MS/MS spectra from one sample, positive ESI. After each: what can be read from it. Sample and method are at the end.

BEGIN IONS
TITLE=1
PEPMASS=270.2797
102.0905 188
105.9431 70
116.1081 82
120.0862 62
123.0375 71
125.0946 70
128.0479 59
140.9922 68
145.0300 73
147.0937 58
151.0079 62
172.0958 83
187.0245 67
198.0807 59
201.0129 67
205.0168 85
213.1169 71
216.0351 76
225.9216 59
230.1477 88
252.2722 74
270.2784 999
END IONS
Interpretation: Best ion formula, uncertain: C17H36NO+. It comes off at 553 s.

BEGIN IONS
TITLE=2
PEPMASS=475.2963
147.1219 32
161.1306 32
163.1097 25
227.0746 22
251.0471 997
252.0508 191
269.0545 30
307.1095 999 C16H20O4P+
308.1118 177
310.8991 23
325.1159 22
326.1247 22
338.2172 21
348.1462 22
363.1708 999 C20H28O4P+
364.1742 203
365.1772 49
381.1765 23
405.2364 23
419.2333 102 C24H36O4P+
420.2374 33
421.2305 26
END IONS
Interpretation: C28H44O4P+; most likely C28H43O4P as [M+H]+. No structure assigned. (p = 0.88). It comes off at 559 s.
Possible structures for C28H43O4P [M+H]+ (probability): bis(2,4-ditert-butylphenyl) hydrogen phosphate, CC(C)(C)c1ccc(OP(=O)(O)Oc2ccc(C(C)(C)C)cc2C(C)(C)C)c(C(C)(C)C)c1, p=0.30 | bis(2,6-ditert-butylphenyl) hydrogen phosphate, CC(C)(C)c1cccc(C(C)(C)C)c1OP(=O)(O)Oc1c(C(C)(C)C)cccc1C(C)(C)C, p=0.07 | CC(C)(C)CC(C)(C)c1ccc(OP(=O)(O)Oc2ccc(C(C)(C)CC(C)(C)C)cc2)cc1, p=0.04 | bis(3,5-ditert-butylphenyl) hydrogen phosphate, CC(C)(C)c1cc(OP(=O)(O)Oc2cc(C(C)(C)C)cc(C(C)(C)C)c2)cc(C(C)(C)C)c1, p=0.03 | none of these, p=0.56

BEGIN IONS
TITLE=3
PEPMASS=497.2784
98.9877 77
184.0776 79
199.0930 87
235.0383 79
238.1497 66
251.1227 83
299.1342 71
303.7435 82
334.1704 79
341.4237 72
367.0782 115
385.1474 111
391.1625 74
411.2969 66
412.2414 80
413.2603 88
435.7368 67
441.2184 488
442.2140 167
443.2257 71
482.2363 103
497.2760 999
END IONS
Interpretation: The ion is C28H43NaO4P+. This ion alone may not settle the call. It comes off at 559 s.

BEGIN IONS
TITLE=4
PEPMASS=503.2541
91.0546 65 C7H7+
105.0695 83 C8H9+
119.0834 89
133.0652 274 C9H9O+
143.0854 71 C11H11+
156.0919 79
171.1168 365 C13H15+
172.1183 65
175.0147 356 C6H8O4P+
176.9225 60
227.0453 472 C10H12O4P+
228.0470 80
257.0579 295
283.1089 334 C14H20O4P+
284.1158 124
313.1193 999 C15H22O5P+
314.1228 283
339.1688 63 C18H28O4P+
369.1791 71 C19H30O5P+
370.1761 72
447.1919 301 C24H32O6P+
448.1922 87
END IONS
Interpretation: Best ion formula, uncertain: C28H40O6P+. (p = 0.52). It comes off at 569 s.

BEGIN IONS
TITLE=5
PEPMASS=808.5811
146.9815 999 C2H5NaO4P+
164.9919 57 C2H7NaO5P+
184.0735 320
247.2457 41
265.2536 37
295.1946 98
313.2048 130
331.2145 101
467.2531 35
469.2625 36
526.3303 47
603.5322 370
604.5349 153
605.5405 38
624.4955 51
625.5161 805
626.5178 340
627.5244 45
749.5079 543 C41H75NaO8P+
750.5102 236
751.5151 55
808.5804 869 precursor
END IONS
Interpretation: The ion is C44H84NNaO8P+. Likely class: Glycerophospholipids. (p = 0.95). It comes off at 591 s.

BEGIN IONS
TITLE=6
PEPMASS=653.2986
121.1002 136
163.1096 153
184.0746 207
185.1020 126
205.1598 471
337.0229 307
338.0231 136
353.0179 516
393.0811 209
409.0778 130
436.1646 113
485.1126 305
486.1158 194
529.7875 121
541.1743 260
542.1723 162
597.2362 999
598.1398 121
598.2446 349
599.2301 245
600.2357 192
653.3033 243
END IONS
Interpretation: Precursor loses C4H8 to 597.2362. Candidate ion formulas, none certain: C40H42N2NaO5+ (84% of fragment height). It comes off at 607 s.

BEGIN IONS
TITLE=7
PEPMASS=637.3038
147.1166 100 C11H15+
155.1099 52
184.0717 52
189.1618 63 C14H21+
283.1172 42
295.1086 52
307.0131 56
337.0246 319
338.0298 93
393.0866 563 C15H23O8P2+
394.0867 56
469.1137 62 C21H27O8P2+
524.8483 58
525.1808 328 C25H35O8P2+
526.1835 69
527.1878 50
581.2416 999 C29H43O8P2+
581.3367 86
582.2474 361
583.2405 59
621.3080 120
637.3027 317 precursor
END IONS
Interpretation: Best ion formula, uncertain: C33H51O8P2+. (p = 0.58). It comes off at 618 s.
Possible structures for C33H50O8P2 [M+H]+ (probability): CC(C)(C)c1ccc(OP2(=O)OCC3(CO2)COP(=O)(Oc2ccc(C(C)(C)C)cc2C(C)(C)C)OC3)c(C(C)(C)C)c1, p=0.28 | none of these, p=0.72

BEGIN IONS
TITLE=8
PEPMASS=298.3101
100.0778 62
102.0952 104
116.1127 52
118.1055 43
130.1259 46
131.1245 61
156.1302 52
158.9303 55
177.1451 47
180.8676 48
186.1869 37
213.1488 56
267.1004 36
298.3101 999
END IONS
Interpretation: Best ion formula, uncertain: C19H40NO+. It comes off at 621 s.

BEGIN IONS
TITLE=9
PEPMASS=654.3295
147.1160 50 C11H15+
189.1616 20
239.0461 25
295.1072 22
337.0225 169
338.0250 17
393.0845 203 C15H23O8P2+
394.0898 42
395.0900 14
449.1450 15
469.1145 47 C21H27O8P2+
470.1191 13
525.1768 288 C25H35O8P2+
526.1792 84
527.1832 16
581.2396 999 C29H43O8P2+
582.2442 332
583.2467 67
637.3023 663 C33H51O8P2+
638.3056 273
639.3080 65
640.3130 13
END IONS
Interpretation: Best ion formula, uncertain: C33H54NO8P2+. This spectrum alone may not be enough to confirm it. (p = 0.60). It comes off at 622 s.
Possible structures for C33H50O8P2 [M+NH4]+ (probability): CC(C)(C)c1ccc(OP2(=O)OCC3(CO2)COP(=O)(Oc2ccc(C(C)(C)C)cc2C(C)(C)C)OC3)c(C(C)(C)C)c1, p=0.30 | none of these, p=0.70

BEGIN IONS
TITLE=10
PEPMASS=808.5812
98.9860 92
123.1156 91 C9H15+
146.9820 375
171.1367 89 C10H19O2+
175.0986 99
184.0740 999
287.2595 87
339.2894 99 C21H39O3+
603.5323 321 C39H71O4+
604.5402 162
619.2593 92
625.5145 483
626.5220 152 C37H73NO4P+
659.2831 148
660.2854 164
700.3602 98
729.2067 125
732.9642 117
747.2062 171
749.5126 228 C43H74O8P+
750.5081 251 C42H73NO8P+
808.5779 572 precursor
END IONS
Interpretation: Likely the lipid PC 38:5 (C46H82NO8P, [M+H]+). (p = 0.75). It comes off at 627 s.

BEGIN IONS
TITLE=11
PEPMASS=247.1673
107.0567 73
108.0909 69
121.1030 88
124.0874 999 C6H10N3+
125.0913 207
125.9894 92
126.0832 73
128.9622 77
147.1080 88
148.0881 265
165.1128 131 C8H13N4+
171.8513 65
175.1517 92
177.0055 62
181.0772 63
185.8674 82
189.1127 60 C10H13N4+
190.0721 78
190.1187 103
195.1180 75
198.0955 84
247.1667 99 precursor
END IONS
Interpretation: Best ion formula, uncertain: C12H19N6+. This spectrum alone may not be enough to confirm it. (p = 0.75). It comes off at 629 s.

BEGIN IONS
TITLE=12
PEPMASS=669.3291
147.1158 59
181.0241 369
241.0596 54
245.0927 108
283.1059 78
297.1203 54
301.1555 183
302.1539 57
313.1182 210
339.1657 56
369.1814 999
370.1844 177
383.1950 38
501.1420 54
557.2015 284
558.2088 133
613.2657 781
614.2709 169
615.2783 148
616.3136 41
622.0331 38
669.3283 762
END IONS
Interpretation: Precursor loses C4H8 to 613.2657. Candidate ion formulas, none certain: C41H46N2NaO5+ (100% of fragment height). It comes off at 641 s.

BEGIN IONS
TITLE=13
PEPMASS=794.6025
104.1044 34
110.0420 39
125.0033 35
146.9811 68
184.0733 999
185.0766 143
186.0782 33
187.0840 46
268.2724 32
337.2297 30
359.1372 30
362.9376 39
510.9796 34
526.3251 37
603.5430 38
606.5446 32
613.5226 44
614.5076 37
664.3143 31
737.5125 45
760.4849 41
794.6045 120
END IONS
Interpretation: Likely the lipid PC O-38:5 (C46H84NO7P, [M+H]+). (p = 0.75). It comes off at 667 s.

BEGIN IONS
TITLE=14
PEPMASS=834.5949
121.1005 92 C9H13+
146.9820 96
184.0726 999
185.0758 261
189.0386 92
268.0124 97
311.0823 92
362.2677 89 C22H36NO3+
397.3676 106 C25H49O3+
464.7369 96
608.9910 90
629.5225 83 C37H74O5P+
647.6025 135
651.5264 94
652.6061 165
653.5380 92
679.2489 104
775.5237 109 C45H76O8P+
776.5295 83
777.6011 85
789.5787 99 C47H82O7P+
834.6039 125 precursor
END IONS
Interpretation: Likely the lipid PC 40:6 (C48H84NO8P, [M+H]+). (p = 0.75). It comes off at 677 s.

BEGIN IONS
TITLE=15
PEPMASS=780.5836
97.0663 89
118.0706 118
135.1230 103
146.9821 144
184.0730 999
185.0734 149
186.0806 117
335.3315 98 C23H43O+
361.2733 202 C23H37O3+
389.3043 437 C25H41O3+
390.3079 106
392.2971 93
421.3277 86 C26H45O4+
479.3307 94 C28H48O4P+
504.3334 87
577.5128 110
579.5162 91 C40H67O2+
593.5640 101 C42H73O+
599.5115 123 C36H72O4P+
659.9553 87
721.4844 94
723.4915 235
END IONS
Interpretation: Best ion formula, uncertain: C45H83NO7P+. It comes off at 689 s.

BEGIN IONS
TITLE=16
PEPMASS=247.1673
107.0597 124 C6H7N2+
107.0898 55
116.9712 43
124.0873 999 C6H10N3+
125.0870 112
133.0717 97
137.0685 51
137.9623 86
148.0870 448 C8H10N3+
149.0889 53
160.1006 57
165.1132 140 C8H13N4+
167.8571 46
174.1261 42
175.1202 55
189.1104 101
206.1107 75
206.1491 65
207.1205 55
219.1127 65
229.1229 57
END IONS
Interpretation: Best ion formula, uncertain: C12H19N6+. This spectrum alone may not be enough to confirm it. (p = 0.72). It comes off at 694 s.

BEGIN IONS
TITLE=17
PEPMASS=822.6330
123.1149 53
124.9983 110 C2H6O4P+
146.9831 44 C4H4O4P+
147.0635 47 C6H11O4+
184.0733 999
185.0741 101
186.0735 130
204.0864 58
253.1108 50
403.1925 43
463.3732 44 C29H51O4+
605.5410 68
621.2662 62
634.5763 50 C40H76NO4+
640.5261 44
640.5702 46
759.5255 54
760.5405 51
764.5034 48
766.6068 51 C45H85NO6P+
820.6085 108
822.6389 132 precursor
END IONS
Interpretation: Likely the lipid PC O-40:5 (C48H88NO7P, [M+H]+). (p = 0.88). It comes off at 709 s.

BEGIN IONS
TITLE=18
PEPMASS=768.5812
111.1176 27
124.9992 61 C2H6O4P+
146.9812 84
166.0584 58
175.1532 26
184.0727 999
185.0721 44
279.2732 30
463.3589 30
563.5419 75
580.5300 31
580.9180 40
585.5173 35
586.5129 33
633.9128 31
650.7283 31
707.4984 45
709.3768 26
709.5076 112
710.5156 59 C40H73NO7P+
711.5081 34
768.5879 154 precursor
END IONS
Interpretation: C44H83NO7P+; most likely C44H82NO7P as [M+H]+. No structure assigned. Likely class: Glycerophospholipids. This scan alone may not settle the call. (p = 0.70). It comes off at 724 s.

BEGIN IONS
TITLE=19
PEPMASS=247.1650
107.0592 100 C6H7N2+
110.0712 83 C5H8N3+
118.0643 89 C8H8N+
119.8398 71
124.0862 999 C6H10N3+
124.1171 105
125.0909 167
137.0909 68
144.0847 87
148.0869 395 C8H10N3+
148.1212 68
149.0649 66
150.0921 70
151.1228 71 C9H15N2+
165.1117 89 C8H13N4+
166.1150 154
174.0673 83
186.1080 86
189.1189 73
205.0622 66
206.1377 78 C10H16N5+
216.1286 68
END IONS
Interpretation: Best ion formula, uncertain: C12H19N6+. (p = 0.87). It comes off at 726 s.

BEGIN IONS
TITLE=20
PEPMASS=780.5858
121.1017 152 C9H13+
125.0066 104
127.1534 87
146.9817 140
159.1203 102
184.0722 999
185.0762 184
193.2014 85
335.3289 132 C23H43O+
338.7858 91
361.2767 160
389.3054 185 C25H41O3+
390.3217 103
420.3260 193
597.4922 87
599.4998 113 C39H67O4+
600.5024 88
641.5819 91
721.5056 102
722.4694 104
723.5119 115
725.5103 85
END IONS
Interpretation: Best ion formula, uncertain: C45H83NO7P+. It comes off at 731 s.

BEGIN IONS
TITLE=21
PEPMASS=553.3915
115.9680 153
148.9320 109
222.2254 92
224.0597 79
249.0588 77
263.1949 194
264.2015 90
266.9973 79
267.2706 73
281.2840 75 C19H37O+
298.3615 100
313.1821 999
314.1827 213
315.1789 86
315.8822 84
332.2138 73
337.0997 82
492.2971 73
551.3424 84
551.3798 107
551.4499 75
553.3866 433
END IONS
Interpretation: Best ion formula, uncertain: C30H58NaO5S+. This scan alone may not settle the call. (p = 0.69). It comes off at 757 s.
Possible structures for C30H58O5S [M+Na]+ (probability): Didodecyl 3,3'-sulphinylbispropionate, CCCCCCCCCCCCOC(=O)CC[S+]([O-])CCC(=O)OCCCCCCCCCCCC, p=0.24 | none of these, p=0.76

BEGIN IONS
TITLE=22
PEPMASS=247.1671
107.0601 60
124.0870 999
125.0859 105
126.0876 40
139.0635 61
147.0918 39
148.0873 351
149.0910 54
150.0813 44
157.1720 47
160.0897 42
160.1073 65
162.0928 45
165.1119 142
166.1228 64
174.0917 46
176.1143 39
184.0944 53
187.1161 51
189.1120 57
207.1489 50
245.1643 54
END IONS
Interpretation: Best ion formula, uncertain: C16H23O2+. This scan alone may not settle the call. (p = 0.89). It comes off at 758 s.

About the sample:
Species: Homo sapiens
Instrument: maXis
Sample: material: gastrointestinal mucosal biopsy or stool; method: organic extract, maXis
Project: Human dataset
MassIVE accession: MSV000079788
